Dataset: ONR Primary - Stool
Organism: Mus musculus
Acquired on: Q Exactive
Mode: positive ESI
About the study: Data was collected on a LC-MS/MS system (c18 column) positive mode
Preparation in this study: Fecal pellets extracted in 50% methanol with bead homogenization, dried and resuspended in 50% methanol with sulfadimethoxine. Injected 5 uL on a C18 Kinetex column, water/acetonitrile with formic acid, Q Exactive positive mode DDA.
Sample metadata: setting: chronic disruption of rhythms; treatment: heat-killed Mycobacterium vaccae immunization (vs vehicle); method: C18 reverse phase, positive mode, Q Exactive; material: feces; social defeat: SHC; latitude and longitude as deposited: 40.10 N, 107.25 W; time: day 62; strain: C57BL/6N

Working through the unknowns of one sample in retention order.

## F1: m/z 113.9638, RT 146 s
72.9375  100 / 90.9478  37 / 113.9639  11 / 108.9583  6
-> Reads as iron adduct ion (FeC2H4NO+).

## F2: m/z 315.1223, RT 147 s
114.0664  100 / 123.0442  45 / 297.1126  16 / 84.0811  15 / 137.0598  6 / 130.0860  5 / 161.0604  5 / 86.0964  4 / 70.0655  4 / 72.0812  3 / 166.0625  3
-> Candidate ion formulas, none certain: C13H20ClN4O3+ (score 0.08, explains 96%). Precursor loses H2O to 297.1126. Low-mass fragments fit 123.0442 C7H7O2+, 114.0664 C4H8N3O+, 84.0811 C5H10N+.

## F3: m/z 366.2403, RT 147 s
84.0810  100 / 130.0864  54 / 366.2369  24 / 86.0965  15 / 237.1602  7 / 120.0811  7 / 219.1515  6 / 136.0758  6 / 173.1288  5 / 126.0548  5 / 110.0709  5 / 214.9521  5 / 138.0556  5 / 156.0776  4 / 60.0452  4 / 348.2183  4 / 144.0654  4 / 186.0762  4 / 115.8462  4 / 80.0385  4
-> Candidate ion formulas, none certain: C17H37NO5P+ (score 0.21, explains 69%); C19H32N3O4+ (score 0.09, explains 78%). Low-mass fragments fit 173.1288 C8H17N2O2+, 136.0758 C8H10NO+, 130.0864 C6H12NO2+, 126.0548 C6H8NO2+, 120.0811 C8H10N+, 110.0709 C5H8N3+, 86.0965 C5H12N+, 84.0810 C5H10N+. Often a marker: 86.0965 (leucine or isoleucine immonium), 84.0810 (lysine or pipecolate immonium); isomers are possible.

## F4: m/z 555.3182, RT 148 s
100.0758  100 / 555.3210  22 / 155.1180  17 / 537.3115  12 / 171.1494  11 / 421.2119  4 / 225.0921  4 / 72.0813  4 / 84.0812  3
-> Likely formula C30H42N4O6 ([M+H]+, ion C30H43N4O6+). This scan alone may not settle the call.
Fragment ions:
m/z 72.0813 C4H10N+
m/z 100.0758 C5H10NO+
m/z 155.1180 C8H15N2O+
m/z 171.1494 C9H19N2O+
m/z 225.0921 C15H13O2+
m/z 421.2119 C25H29N2O4+
m/z 555.3210 C30H43N4O6+ (precursor)

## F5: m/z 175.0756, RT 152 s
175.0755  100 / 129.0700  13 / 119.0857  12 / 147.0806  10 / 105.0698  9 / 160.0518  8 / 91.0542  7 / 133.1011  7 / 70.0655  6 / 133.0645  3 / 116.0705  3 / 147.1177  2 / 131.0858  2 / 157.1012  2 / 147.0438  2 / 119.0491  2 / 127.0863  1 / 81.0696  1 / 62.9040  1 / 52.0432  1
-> Precursor loses CO to 147.0806, C2H2O to 133.0645, CO2 to 131.0858, CH2O2 to 129.0700. Low-mass fragments fit 131.0858 C10H11+, 129.0700 C10H9+, 119.0857 C9H11+, 105.0698 C8H9+, 91.0542 C7H7+, 81.0696 C6H9+, 70.0655 C4H8N+. Often a marker: 91.0542 (benzyl or tropylium), 70.0655 (proline immonium); isomers are possible.

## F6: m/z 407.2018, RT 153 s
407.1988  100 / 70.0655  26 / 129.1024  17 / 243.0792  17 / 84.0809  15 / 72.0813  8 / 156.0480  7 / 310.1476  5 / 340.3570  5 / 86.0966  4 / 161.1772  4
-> Low-mass fragments fit 129.1024 C6H13N2O+, 86.0966 C5H12N+, 84.0809 C5H10N+, 72.0813 C4H10N+, 70.0655 C4H8N+. Often a marker: 86.0966 (leucine or isoleucine immonium), 84.0809 (lysine or pipecolate immonium), 70.0655 (proline immonium); isomers are possible.

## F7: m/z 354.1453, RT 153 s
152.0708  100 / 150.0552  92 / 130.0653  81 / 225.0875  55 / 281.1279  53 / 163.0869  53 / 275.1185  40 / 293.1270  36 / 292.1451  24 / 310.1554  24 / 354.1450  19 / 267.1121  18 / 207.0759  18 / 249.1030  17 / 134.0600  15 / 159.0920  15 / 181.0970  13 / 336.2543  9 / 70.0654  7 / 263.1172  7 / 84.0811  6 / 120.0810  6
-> Likely formula C19H19N3O4 ([M+H]+, ion C19H20N3O4+).
Fragment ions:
m/z 70.0654 C4H8N+
m/z 84.0811 C5H10N+
m/z 120.0810 C8H10N+
m/z 130.0653 C9H8N+
m/z 134.0600 C8H8NO+
m/z 150.0552 C8H8NO2+
m/z 152.0708 C8H10NO2+
m/z 159.0920 C10H11N2+
m/z 163.0869 C9H11N2O+
m/z 181.0970 C9H13N2O2+
m/z 207.0759 C10H11N2O3+
m/z 225.0875 C10H13N2O4+
m/z 249.1030 C16H13N2O+
m/z 275.1185 C18H15N2O+ (loss of CH5NO3)
m/z 281.1279 C17H17N2O2+ (loss of C2H3NO2)
m/z 292.1451 C18H18N3O+ (loss of CH2O3)
m/z 310.1554 C18H20N3O2+ (loss of CO2)
m/z 354.1450 C19H20N3O4+ (precursor)
Chance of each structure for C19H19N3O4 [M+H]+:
Cc1ncc(CO)c(C2NC(C(=O)O)Cc3c2[nH]c2ccccc32)c1O, p=46%
Cc1ncc(CO)c(C=NC(Cc2c[nH]c3ccccc23)C(=O)O)c1O, p=9%
O=C(O)C1=CC(=CC=NC(Cc2c[nH]c3ccccc23)C(=O)O)CCN1, p=3%
something else, p=42%

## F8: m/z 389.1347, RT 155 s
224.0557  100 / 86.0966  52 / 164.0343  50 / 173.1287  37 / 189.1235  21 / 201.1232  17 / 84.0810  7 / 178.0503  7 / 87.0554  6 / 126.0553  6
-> Likely formula C19H20N2O7 ([M+H]+, ion C19H21N2O7+). Class: Carboxylic acids and derivatives. This scan alone may not settle the call.
Fragment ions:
m/z 84.0810 C5H10N+
m/z 86.0966 C5H12N+
m/z 87.0554 C3H7N2O+
m/z 126.0553 C6H8NO2+
m/z 164.0343 C8H6NO3+
m/z 178.0503 C9H8NO3+
m/z 224.0557 C10H10NO5+
